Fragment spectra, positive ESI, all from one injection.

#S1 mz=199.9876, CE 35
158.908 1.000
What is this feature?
Likely inorganic or metal-containing ion. (p = 0.65) The spectrum may be mixed. It comes off at 305 s.

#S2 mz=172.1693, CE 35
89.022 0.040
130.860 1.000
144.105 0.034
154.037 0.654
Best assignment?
Best ion formula, uncertain: C10H22NO+. A better scan would help confirm this. Much of the strong signal is not assigned to this ion. It comes off at 307 s.

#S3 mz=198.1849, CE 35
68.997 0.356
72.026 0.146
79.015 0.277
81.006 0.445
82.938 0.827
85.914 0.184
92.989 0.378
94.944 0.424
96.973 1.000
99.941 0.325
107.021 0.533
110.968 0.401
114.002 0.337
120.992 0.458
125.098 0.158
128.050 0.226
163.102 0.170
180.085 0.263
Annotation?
Best ion formula, uncertain: C12H24NO+. A better scan would help confirm this. Much of the strong signal is not assigned to this ion. It comes off at 318 s.

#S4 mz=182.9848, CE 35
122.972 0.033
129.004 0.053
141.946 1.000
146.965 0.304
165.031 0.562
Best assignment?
Likely inorganic or metal-containing ion. (p = 0.65) The spectrum may be mixed. It comes off at 318 s.

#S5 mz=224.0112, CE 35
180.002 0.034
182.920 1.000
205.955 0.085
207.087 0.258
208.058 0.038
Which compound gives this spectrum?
Likely inorganic or metal-containing ion. A better scan would help confirm this. (p = 0.78). It comes off at 320 s.

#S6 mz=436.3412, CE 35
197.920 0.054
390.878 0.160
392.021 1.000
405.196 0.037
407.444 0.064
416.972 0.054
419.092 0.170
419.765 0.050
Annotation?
Best ion formula, uncertain: C26H46NO4+. A better scan would help confirm this. Much of the strong signal is not assigned to this ion. It comes off at 326 s.

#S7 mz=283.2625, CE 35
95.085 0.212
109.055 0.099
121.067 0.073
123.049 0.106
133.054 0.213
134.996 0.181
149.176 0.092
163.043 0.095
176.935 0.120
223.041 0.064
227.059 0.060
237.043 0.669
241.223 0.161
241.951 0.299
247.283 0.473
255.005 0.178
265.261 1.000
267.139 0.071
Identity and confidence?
Best ion formula, uncertain: C18H35O2+. Much of the strong signal is not assigned to this ion. It comes off at 327 s.

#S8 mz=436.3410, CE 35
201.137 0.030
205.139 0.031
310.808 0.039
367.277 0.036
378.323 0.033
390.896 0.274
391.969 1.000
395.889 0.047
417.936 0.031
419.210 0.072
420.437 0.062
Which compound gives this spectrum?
Best ion formula, uncertain: C26H46NO4+. A better scan would help confirm this. Much of the strong signal is not assigned to this ion. It comes off at 330 s.

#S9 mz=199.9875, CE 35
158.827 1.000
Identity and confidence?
Likely inorganic or metal-containing ion. A better scan would help confirm this. (p = 0.78) The spectrum may be mixed. It comes off at 341 s.

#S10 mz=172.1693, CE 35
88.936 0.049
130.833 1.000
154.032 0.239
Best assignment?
Best ion formula, uncertain: C10H22NO+. A better scan would help confirm this. Much of the strong signal is not assigned to this ion. The spectrum may be mixed. It comes off at 343 s.

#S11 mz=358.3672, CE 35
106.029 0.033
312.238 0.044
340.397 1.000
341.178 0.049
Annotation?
Best ion formula, uncertain: C22H48NO2+. Much of the strong signal is not assigned to this ion. It comes off at 348 s.

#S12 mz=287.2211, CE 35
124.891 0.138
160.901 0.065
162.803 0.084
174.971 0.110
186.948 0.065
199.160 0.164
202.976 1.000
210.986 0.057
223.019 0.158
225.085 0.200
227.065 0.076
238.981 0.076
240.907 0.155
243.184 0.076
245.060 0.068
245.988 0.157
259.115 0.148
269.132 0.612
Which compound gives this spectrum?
Best ion formula, uncertain: C16H31O4+. A better scan would help confirm this. Much of the strong signal is not assigned to this ion. It comes off at 350 s.

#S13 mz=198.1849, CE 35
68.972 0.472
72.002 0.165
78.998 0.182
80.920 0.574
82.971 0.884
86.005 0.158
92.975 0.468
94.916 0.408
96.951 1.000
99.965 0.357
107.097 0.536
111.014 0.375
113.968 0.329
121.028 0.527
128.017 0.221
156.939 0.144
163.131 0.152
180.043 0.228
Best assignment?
Best ion formula, uncertain: C12H24NO+. Much of the strong signal is not assigned to this ion. The spectrum may be mixed. It comes off at 351 s.

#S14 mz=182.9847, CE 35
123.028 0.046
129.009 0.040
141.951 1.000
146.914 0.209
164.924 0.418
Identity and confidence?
Likely inorganic or metal-containing ion. (p = 0.65) The spectrum may be mixed. It comes off at 352 s.

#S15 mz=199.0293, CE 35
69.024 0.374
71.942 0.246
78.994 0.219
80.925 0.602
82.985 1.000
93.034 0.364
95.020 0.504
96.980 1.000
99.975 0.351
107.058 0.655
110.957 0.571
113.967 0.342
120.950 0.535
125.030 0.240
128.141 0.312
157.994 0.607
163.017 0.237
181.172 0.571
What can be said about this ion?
No confident match or formula. The spectrum may be mixed. It comes off at 357 s.

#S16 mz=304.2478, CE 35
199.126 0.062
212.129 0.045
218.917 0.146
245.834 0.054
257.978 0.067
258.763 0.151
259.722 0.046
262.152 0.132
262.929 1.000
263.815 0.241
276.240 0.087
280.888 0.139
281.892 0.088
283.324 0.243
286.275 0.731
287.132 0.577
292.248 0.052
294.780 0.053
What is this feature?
Best ion formula, uncertain: C16H34NO4+. This ion alone may not settle the call. Much of the strong signal is not assigned to this ion. It comes off at 361 s.

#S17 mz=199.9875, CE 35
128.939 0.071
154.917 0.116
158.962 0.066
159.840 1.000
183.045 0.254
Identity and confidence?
Likely inorganic or metal-containing ion. (p = 0.65). It comes off at 364 s.

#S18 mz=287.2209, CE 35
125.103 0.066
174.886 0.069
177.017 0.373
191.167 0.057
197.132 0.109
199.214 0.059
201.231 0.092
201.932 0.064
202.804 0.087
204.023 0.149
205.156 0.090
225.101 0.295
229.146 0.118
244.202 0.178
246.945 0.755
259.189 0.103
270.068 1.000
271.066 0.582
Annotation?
Best ion formula, uncertain: C16H31O4+. A better scan would help confirm this. Much of the strong signal is not assigned to this ion. It comes off at 369 s.

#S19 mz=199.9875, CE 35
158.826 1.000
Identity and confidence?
Likely inorganic or metal-containing ion. (p = 0.65). It comes off at 375 s.

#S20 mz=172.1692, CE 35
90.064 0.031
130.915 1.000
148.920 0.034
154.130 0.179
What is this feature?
Best ion formula, uncertain: C10H22NO+. Much of the strong signal is not assigned to this ion. It comes off at 375 s.

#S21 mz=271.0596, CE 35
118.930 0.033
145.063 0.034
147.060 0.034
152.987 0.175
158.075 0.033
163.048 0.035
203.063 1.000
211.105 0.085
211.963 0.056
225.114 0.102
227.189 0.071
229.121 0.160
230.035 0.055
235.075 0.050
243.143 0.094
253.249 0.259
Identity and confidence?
Best ion formula, uncertain: C15H11O5+. A better scan would help confirm this. Much of the strong signal is not assigned to this ion. It comes off at 377 s.

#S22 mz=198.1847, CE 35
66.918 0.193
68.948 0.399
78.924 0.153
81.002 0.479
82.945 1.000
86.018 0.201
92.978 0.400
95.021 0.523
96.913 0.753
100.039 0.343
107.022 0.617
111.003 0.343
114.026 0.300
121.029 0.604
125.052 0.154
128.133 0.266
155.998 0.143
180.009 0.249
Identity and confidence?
Best ion formula, uncertain: C12H24NO+. A better scan would help confirm this. Much of the strong signal is not assigned to this ion. It comes off at 385 s.

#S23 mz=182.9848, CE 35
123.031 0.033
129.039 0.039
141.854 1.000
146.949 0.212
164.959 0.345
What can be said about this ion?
Likely inorganic or metal-containing ion. (p = 0.65) The spectrum may be mixed. It comes off at 386 s.

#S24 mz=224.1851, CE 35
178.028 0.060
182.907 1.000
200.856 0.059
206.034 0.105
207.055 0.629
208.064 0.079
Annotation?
Best ion formula, uncertain: C10H26NO4+. This ion alone may not settle the call. Much of the strong signal is not assigned to this ion. The spectrum may be mixed. It comes off at 390 s.

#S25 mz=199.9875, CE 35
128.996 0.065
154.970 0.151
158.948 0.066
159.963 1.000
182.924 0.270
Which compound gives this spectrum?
Likely inorganic or metal-containing ion. (p = 0.65) The spectrum may be mixed. It comes off at 402 s.

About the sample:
Listed for the study as a whole: Petroselinum crispum, blank sample
MS platform: LTQ-FT (Thermo Fisher Scientific)
Run details: organism: Petroselinum crispum; tissue: shoot; treatment: greenhouse grown, 15N labeled; cultivar: Paramount
Study: LC-MS analysis of parsley
Accession: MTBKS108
